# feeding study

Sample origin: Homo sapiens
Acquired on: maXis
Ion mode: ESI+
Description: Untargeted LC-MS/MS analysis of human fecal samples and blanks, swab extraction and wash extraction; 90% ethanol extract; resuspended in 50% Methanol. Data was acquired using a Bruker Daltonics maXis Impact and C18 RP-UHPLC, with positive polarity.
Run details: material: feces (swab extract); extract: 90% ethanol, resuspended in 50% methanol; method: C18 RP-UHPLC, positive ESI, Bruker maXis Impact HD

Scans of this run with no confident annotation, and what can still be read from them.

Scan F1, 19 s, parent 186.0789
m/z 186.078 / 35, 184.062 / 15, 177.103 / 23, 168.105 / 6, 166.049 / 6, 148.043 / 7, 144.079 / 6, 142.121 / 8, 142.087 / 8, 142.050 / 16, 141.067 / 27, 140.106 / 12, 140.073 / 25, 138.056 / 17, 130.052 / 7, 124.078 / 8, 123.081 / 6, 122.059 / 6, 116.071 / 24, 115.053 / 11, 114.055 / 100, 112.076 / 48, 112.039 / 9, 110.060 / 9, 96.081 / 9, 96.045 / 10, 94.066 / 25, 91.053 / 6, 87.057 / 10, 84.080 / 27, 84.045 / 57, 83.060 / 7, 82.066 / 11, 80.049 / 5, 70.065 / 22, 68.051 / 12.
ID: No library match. No confident formula. Neutral losses: CH2O2 to 140.073. Fragments with one fitting formula: 96.081 C6H10N+, 94.066 C6H8N+, 84.080 C5H10N+, 82.066 C5H8N+, 70.065 C4H8N+, 68.051 C4H6N+. Possible markers: 84.080 (lysine or pipecolate immonium), 70.065 (proline immonium).

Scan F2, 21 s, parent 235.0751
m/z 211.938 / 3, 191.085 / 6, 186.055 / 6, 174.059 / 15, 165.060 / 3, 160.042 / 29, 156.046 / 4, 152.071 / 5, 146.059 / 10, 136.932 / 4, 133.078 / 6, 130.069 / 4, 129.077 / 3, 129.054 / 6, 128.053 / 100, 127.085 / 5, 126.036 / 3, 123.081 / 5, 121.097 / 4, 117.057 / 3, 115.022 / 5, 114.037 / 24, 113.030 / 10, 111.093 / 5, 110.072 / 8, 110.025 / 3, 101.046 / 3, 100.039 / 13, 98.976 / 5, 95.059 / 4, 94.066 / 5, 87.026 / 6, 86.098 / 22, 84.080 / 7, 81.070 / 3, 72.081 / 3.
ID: Ion formula probably C8H15N2O4S+. The call may need more than this one scan.
Peak formulas, by exact mass: 191.085 = C7H15N2O2S+; 174.059 = C7H12NO2S+; 160.042 = C6H10NO2S+; 152.071 = C8H10NO2+; 133.078 = C8H9N2+; 130.069 = C6H12NS+; 128.053 = C6H10NS+; 123.081 = C8H11O+; 115.022 = C5H7OS+; 114.037 = C5H8NS+; 111.093 = C6H11N2+; 100.039 = C4H6NO2+; 98.976 = H3O4S+; 95.059 = C5H7N2+; 94.066 = C6H8N+; 87.026 = C4H7S+; 86.098 = C5H12N+; 84.080 = C5H10N+

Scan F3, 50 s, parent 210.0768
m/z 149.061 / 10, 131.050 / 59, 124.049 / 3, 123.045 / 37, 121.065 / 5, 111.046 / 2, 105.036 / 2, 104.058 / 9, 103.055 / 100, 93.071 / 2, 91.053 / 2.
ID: Ion formula probably C10H12NO4+.
Peak formulas, by exact mass: 149.061 = C9H9O2+; 131.050 = C9H7O+; 123.045 = C7H7O2+; 121.065 = C8H9O+; 103.055 = C8H7+

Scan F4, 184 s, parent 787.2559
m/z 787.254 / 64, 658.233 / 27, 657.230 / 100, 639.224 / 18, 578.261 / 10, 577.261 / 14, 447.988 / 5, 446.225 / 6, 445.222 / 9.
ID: Ion formula probably C31H44N6O16P+. Likely class: Organooxygen compounds.
Ranked candidates for C31H44N6O16P [M]+: CC1Nc2nc(N)[nH]c(=O)c2[N+]2=CN(c3ccc(CC(O)C(O)C(O)COC4OC(COP(=O)(O)OC(CCC(=O)O)C(=O)O)C(O)C4O)cc3)C(C)C12, p=30%; something else, p=70%

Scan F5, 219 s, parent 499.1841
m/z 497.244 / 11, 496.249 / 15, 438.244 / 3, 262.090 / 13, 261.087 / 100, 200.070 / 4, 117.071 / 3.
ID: Ion formula probably C16H36N4NaO8S2+.

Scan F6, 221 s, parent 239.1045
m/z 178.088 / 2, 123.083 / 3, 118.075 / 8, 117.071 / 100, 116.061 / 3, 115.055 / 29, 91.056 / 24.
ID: [M+H]+ of C11H14N2O4; best candidate, uncertain: Felbamate, NC(=O)OCC(COC(N)=O)c1ccccc1. Likely class: Benzene and substituted derivatives.
Peak formulas, by exact mass: 117.071 = C9H9+; 115.055 = C9H7+; 91.056 = C7H7+
Ranked candidates for C11H14N2O4 [M+H]+: Felbamate, NC(=O)OCC(COC(N)=O)c1ccccc1, p=62%; something else, p=38%

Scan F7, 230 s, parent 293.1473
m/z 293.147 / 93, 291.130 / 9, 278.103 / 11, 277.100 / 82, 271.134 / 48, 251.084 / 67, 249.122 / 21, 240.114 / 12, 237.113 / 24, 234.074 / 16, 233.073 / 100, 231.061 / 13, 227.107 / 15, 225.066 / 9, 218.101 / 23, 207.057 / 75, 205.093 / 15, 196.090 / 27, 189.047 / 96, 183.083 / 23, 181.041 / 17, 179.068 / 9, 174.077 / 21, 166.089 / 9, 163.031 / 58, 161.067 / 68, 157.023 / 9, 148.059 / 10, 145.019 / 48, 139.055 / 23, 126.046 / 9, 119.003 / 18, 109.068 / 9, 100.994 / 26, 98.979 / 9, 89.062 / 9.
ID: Likely calcium adduct ion: CaC15H25O3+.

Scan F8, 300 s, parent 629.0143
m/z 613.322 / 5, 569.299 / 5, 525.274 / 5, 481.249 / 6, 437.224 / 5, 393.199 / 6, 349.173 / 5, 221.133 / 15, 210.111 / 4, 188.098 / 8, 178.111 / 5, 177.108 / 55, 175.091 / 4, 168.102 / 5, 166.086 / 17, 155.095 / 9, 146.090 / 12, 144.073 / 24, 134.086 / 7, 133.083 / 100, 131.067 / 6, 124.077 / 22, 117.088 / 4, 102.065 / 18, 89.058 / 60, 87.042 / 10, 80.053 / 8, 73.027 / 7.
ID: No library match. No confident formula. Fragments with one fitting formula: 124.077 C7H10NO+, 73.027 C3H5O2+.

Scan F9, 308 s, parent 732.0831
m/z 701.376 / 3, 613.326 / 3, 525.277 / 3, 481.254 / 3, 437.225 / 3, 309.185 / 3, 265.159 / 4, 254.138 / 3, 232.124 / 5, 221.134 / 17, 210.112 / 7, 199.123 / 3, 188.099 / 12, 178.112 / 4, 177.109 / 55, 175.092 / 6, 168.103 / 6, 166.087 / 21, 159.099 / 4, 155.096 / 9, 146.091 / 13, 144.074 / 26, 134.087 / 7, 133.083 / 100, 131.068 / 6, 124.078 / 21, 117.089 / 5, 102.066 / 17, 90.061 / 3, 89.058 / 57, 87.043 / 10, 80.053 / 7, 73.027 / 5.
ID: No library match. No confident formula. Fragments with one fitting formula: 89.058 C4H9O2+, 87.043 C4H7O2+. Possible markers: 89.058 (polyethylene glycol unit).

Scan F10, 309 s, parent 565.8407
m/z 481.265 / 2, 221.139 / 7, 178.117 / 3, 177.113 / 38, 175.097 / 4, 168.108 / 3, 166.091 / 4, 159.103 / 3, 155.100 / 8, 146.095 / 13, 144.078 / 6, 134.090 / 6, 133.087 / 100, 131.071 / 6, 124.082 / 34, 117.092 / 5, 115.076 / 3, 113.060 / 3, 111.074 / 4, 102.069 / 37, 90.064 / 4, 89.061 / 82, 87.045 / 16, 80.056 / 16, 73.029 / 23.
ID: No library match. No confident formula. Fragments with one fitting formula: 89.061 C4H9O2+, 87.045 C4H7O2+, 73.029 C3H5O2+. Possible markers: 89.061 (polyethylene glycol unit).

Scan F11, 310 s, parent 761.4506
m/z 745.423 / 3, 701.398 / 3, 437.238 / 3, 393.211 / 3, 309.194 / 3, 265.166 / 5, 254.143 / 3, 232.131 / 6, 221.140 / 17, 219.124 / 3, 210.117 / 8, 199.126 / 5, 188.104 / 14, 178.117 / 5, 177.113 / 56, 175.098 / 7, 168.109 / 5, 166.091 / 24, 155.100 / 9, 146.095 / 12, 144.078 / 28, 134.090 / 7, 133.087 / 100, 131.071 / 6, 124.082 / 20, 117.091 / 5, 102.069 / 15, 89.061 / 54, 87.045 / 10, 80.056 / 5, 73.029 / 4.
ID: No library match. No confident formula. Fragments with one fitting formula: 89.061 C4H9O2+, 87.045 C4H7O2+. Possible markers: 89.061 (polyethylene glycol unit).

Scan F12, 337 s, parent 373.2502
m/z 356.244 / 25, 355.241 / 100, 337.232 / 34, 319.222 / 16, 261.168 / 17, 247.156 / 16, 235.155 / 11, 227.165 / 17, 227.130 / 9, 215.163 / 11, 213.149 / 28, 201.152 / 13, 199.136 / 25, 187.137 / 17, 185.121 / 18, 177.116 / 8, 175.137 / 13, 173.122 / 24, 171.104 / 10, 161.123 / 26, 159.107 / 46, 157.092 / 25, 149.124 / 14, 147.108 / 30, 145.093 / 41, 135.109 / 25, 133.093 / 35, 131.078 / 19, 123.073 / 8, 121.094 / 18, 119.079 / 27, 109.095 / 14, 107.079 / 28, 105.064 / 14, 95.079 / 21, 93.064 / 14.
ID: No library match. No confident formula. Neutral losses: H2O to 355.241, 2 H2O to 337.232.

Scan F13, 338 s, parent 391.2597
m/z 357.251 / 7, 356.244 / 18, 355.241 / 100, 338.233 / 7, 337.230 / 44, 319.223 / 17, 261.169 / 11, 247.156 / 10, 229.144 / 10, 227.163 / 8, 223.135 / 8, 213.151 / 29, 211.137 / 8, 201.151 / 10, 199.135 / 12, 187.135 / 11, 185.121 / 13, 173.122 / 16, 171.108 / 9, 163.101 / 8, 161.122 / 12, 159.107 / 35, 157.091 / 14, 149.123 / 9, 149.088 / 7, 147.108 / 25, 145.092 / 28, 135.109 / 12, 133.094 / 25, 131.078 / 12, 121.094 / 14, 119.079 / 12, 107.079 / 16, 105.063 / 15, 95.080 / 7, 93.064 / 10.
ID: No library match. No confident formula. Neutral losses: 2 H2O to 355.241, 3 H2O to 337.230.

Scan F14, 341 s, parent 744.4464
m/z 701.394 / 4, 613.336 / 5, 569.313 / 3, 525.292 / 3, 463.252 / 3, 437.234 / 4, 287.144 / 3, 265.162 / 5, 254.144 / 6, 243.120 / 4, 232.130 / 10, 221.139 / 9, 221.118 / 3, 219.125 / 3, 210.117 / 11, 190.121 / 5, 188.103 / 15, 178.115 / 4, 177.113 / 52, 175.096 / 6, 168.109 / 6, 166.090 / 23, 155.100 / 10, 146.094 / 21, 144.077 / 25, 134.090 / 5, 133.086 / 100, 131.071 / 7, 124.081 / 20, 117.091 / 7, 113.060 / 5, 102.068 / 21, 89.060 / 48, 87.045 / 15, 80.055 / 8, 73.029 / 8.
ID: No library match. No confident formula. Fragments with one fitting formula: 89.060 C4H9O2+, 87.045 C4H7O2+, 73.029 C3H5O2+. Possible markers: 89.060 (polyethylene glycol unit).

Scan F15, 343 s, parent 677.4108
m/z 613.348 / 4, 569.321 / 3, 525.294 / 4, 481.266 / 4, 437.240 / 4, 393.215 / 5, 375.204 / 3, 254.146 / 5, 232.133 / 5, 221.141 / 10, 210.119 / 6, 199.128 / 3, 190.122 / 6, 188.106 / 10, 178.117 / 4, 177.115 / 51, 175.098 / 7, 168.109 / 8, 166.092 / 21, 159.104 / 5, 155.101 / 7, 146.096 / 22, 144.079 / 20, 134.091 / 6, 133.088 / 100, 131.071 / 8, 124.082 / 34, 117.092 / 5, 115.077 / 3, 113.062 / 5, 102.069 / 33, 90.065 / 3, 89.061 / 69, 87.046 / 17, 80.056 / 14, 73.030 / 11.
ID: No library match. No confident formula. Fragments with one fitting formula: 89.061 C4H9O2+, 87.046 C4H7O2+, 73.030 C3H5O2+. Possible markers: 89.061 (polyethylene glycol unit).

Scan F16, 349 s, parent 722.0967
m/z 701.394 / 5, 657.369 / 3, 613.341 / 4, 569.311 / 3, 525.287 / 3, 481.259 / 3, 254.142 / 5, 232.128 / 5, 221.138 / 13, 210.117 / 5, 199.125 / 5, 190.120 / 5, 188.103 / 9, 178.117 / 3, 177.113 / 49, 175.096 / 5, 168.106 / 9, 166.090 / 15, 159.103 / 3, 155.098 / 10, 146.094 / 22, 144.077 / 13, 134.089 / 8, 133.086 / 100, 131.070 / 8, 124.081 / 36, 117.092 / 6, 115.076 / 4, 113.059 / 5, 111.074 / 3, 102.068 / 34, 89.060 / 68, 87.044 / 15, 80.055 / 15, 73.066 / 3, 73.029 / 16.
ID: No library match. No confident formula. Fragments with one fitting formula: 89.060 C4H9O2+, 87.044 C4H7O2+, 73.029 C3H5O2+. Possible markers: 89.060 (polyethylene glycol unit).
